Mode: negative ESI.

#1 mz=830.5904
DOMINANT:
279.2363,283.2655 [C18H35O2-],770.5699 [C43H81NO8P- (loss of C2H4O2)]
MAJOR:
280.2385,771.5944
MINOR:
168.0542,281.2521,284.2720,771.5223 [C42H76O10P- (loss of C3H9N)],772.5701
Interpretation: Tentatively the lipid PC 36:2 (C44H84NO8P, [M+HCOO]-). Confidence 0.57. Retention time: 4.6 min. Energy setting: 20.

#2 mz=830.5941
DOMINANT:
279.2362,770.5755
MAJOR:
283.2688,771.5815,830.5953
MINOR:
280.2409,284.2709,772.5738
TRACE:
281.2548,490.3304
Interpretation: Composition C45H85NO10P-; not identified further. Retention time: 4.7 min. Energy setting: 20.

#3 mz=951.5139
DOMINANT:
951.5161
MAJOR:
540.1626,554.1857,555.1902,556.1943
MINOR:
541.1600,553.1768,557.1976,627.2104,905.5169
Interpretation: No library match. No formula scored well. Retention time: 4.7 min. Energy setting: 20.

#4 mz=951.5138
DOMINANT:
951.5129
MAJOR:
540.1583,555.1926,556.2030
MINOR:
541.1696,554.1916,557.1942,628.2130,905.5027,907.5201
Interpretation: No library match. No formula scored well. Neutral losses: CO2 to 907.5201, CH2O2 to 905.5027. Retention time: 4.8 min. Energy setting: 20.

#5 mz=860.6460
DOMINANT:
410.3670 [C25H48NO3-],814.6553,815.6533
MAJOR:
179.0602,800.6291 [C45H86NO10- (loss of C2H4O2)],816.6768
MINOR:
258.1867 [C17H24NO-],553.1848
Interpretation: Composition C47H90NO12-; not identified further. This scan alone may not settle the call. Confidence 0.98. Retention time: 4.8 min. Energy setting: 20.

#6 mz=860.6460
DOMINANT:
814.6470 [C46H88NO10- (loss of CH2O2)]
MAJOR:
177.1455,180.0690,816.6512
MINOR:
101.0227,634.5593 [C36H76NO7-],653.6190 [C45H81O2-],827.6111
Interpretation: Ion formula probably C47H90NO12-. Confidence 0.80. Retention time: 4.8 min. Energy setting: 20.

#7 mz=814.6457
DOMINANT:
410.3657 [C25H48NO3-],814.6383 [C46H88NO10- precursor]
MAJOR:
101.0265,411.3652 [C29H47O-]
MINOR:
113.0230 [C5H5O3-],119.0333,120.0397,179.0593,309.3116,355.3208 [C22H43O3-]
Interpretation: Tentatively the lipid HexCer 40:1;O4 (C46H89NO10, [M-H]-). Confidence 0.64. Retention time: 4.8 min. Energy setting: 20.

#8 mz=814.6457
DOMINANT:
410.3660 [C25H48NO3-],814.6396 [C46H88NO10- precursor]
MAJOR:
101.0222,411.3734
MINOR:
161.0481,179.0545,309.3118,356.3297,652.5912 [C40H78NO5-],653.5823 [C44H77O3-]
Interpretation: Tentatively the lipid HexCer 40:1;O4 (C46H89NO10, [M-H]-). Confidence 0.65. Retention time: 4.8 min. Energy setting: 20.

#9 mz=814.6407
DOMINANT:
410.3641 [C25H48NO3-],814.6421 [C46H88NO10- precursor]
MAJOR:
101.0248 [C4H5O3-],179.0576 [C6H11O6-],309.3172 [C21H41O-],411.3711,652.5877 [C40H78NO5-]
MINOR:
113.0234 [C5H5O3-],119.0361 [C4H7O4-],653.5958
Interpretation: Tentatively the lipid HexCer 40:1;O4 (C46H89NO10, [M-H]-). Confidence 0.64. Retention time: 4.8 min. Energy setting: 20.

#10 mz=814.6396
DOMINANT:
410.3637 [C25H48NO3-],814.6421 [C46H88NO10- precursor]
MAJOR:
411.3639 [C29H47O-]
MINOR:
101.0261,113.0198,119.0365,161.0460 [C6H9O5-],179.0559 [C6H11O6-],309.3174 [C21H41O-],355.3227 [C22H43O3-]
Interpretation: Tentatively the lipid HexCer 40:1;O4 (C46H89NO10, [M-H]-). Confidence 0.64. Retention time: 4.8 min. Energy setting: 20.

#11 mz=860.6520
DOMINANT:
815.6306 [C46H87O11- (loss of CH3NO)]
MAJOR:
101.0227,309.3106,340.3332,398.3669 [C24H48NO3-],410.3660 [C25H48NO3-],449.2742 [C22H41O9-],616.5691 [C40H74NO3-],798.6041 [C45H84NO10- (loss of C2H6O2)],814.6411 [C46H88NO10- (loss of CH2O2)]
Interpretation: Ion formula probably C47H90NO12-. Confidence 0.52. Retention time: 4.8 min. Energy setting: 20.

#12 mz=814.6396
DOMINANT:
410.3672 [C25H48NO3-],814.6422 [C46H88NO10- precursor]
MINOR:
101.0266,113.0213,179.0566 [C6H11O6-],309.3186 [C21H41O-],355.3192 [C22H43O3-],411.3638 [C29H47O-],530.1376,652.5818
Interpretation: Tentatively the lipid HexCer 40:1;O4 (C46H89NO10, [M-H]-). Confidence 0.63. Retention time: 4.8 min. Energy setting: 20.

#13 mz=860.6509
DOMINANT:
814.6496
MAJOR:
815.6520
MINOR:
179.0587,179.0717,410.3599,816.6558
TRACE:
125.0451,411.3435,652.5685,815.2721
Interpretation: Composition C47H90NO12-; not identified further. Retention time: 4.8 min. Energy setting: 20.

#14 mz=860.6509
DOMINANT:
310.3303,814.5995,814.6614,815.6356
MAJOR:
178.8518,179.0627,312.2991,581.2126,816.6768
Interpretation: Composition C47H90NO12-; not identified further. This scan alone may not settle the call. Much of the strong signal is not assigned to this ion. Retention time: 4.8 min. Energy setting: 20.

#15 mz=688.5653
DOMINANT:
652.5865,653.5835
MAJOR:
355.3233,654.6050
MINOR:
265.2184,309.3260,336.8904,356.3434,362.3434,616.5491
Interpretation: Likely inorganic or metal-containing ion. Confidence 0.80. Retention time: 5.1 min. Energy setting: 20.

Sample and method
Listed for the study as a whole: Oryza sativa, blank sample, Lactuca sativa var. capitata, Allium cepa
Instrument: Waters Xevo G2 Q-Tof
Sample: growth med: soil (promix and vermiculite); cultivar: Summer ruge; tissue: leaf, stem; organism: Lactuca sativa var. crispa
Study: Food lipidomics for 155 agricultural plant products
